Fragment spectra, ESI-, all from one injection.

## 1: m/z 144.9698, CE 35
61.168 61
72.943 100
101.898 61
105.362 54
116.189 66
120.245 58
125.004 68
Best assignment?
Reads as inorganic or metal-containing ion. A better scan would help confirm this. Estimated probability 0.77. Elutes at 114 s.

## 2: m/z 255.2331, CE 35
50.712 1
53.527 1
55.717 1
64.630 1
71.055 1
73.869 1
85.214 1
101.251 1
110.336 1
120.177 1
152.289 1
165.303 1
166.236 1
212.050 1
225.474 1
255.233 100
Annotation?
Ion formula probably C16H31O2-. A better scan would help confirm this. Elutes at 119 s.

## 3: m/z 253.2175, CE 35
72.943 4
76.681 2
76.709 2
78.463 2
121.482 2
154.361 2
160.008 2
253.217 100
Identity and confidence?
Ion formula probably C16H29O2-. A better scan would help confirm this. Elutes at 114 s.

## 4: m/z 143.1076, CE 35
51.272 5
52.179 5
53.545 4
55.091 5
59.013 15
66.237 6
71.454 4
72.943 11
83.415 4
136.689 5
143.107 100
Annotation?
Ion formula C8H15O2-; adduct and structure open. A better scan would help confirm this. Elutes at 108 s.

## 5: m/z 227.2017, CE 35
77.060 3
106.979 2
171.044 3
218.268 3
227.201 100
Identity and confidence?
Ion formula probably C14H27O2-. Elutes at 119 s.

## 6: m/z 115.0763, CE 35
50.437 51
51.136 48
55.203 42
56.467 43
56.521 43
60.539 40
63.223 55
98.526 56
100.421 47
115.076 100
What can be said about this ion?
Ion formula probably C6H11O2-. A better scan would help confirm this. Some main peaks are unassigned, so the spectrum may be mixed. Elutes at 111 s.

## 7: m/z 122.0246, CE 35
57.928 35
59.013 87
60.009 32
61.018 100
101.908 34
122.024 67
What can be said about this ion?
Ion formula probably C6H4NO2-. Elutes at 110 s.

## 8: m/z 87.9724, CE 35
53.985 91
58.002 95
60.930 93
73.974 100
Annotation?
Reads as inorganic or metal-containing ion. Estimated probability 0.65. Elutes at 114 s.

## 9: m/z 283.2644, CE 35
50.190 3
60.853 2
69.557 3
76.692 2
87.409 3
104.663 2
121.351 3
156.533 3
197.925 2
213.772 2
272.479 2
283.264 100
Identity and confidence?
Ion formula probably C18H35O2-. A better scan would help confirm this. Elutes at 117 s.

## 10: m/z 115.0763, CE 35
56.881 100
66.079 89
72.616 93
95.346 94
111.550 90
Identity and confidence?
Ion formula probably C6H11O2-. A better scan would help confirm this. Some main peaks are unassigned, so the spectrum may be mixed. Elutes at 116 s.

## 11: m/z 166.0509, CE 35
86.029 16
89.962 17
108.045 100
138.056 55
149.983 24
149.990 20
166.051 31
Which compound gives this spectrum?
[M-H]- of C8H9NO3; best candidate, uncertain: Pyridoxal, Cc1ncc(CO)c(C=O)c1O. Estimated probability 0.51. Elutes at 109 s.
Structure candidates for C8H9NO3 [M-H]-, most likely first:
Pyridoxal, Cc1ncc(CO)c(C=O)c1O: 51%
3-hydroxy-5-(hydroxymethyl)-4-methylpyridine-2-carbaldehyde, Cc1c(CO)cnc(C=O)c1O: 3%
not listed: 46%
Peak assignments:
108.045 = C6H6NO- (C2H2O2 lost)
138.056 = C7H8NO2- (CO lost)
166.051 = C8H8NO3- (precursor)

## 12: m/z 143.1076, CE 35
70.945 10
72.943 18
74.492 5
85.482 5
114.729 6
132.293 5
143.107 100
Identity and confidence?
Ion formula C8H15O2-; adduct and structure open. A better scan would help confirm this. Elutes at 119 s.

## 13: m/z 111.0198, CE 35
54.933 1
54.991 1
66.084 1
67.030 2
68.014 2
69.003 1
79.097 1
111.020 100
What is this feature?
C4H3N2O2-; most likely C4H4N2O2 as [M-H]-. No structure assigned. Elutes at 108 s.

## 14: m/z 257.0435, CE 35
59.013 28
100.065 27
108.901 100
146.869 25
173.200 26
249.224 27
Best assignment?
Reads as inorganic or metal-containing ion. A better scan would help confirm this. Estimated probability 0.78. Elutes at 112 s.

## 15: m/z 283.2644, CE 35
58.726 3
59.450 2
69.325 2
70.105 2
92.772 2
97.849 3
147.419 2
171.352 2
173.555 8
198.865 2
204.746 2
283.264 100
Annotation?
Ion formula probably C18H35O2-. A better scan would help confirm this. Elutes at 112 s.

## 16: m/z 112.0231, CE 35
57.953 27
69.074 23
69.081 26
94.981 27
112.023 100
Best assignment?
Ion formula probably C4H3N2O2-. What was isolated is the M+1 isotope of that ion. Elutes at 110 s.

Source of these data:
Organism or sample type: Vibrio cholerae
Instrument: Thermo Fusion Orbitrap
Material: bacterial cells
Method: hilic neg
Strain: N16961 background
Sample: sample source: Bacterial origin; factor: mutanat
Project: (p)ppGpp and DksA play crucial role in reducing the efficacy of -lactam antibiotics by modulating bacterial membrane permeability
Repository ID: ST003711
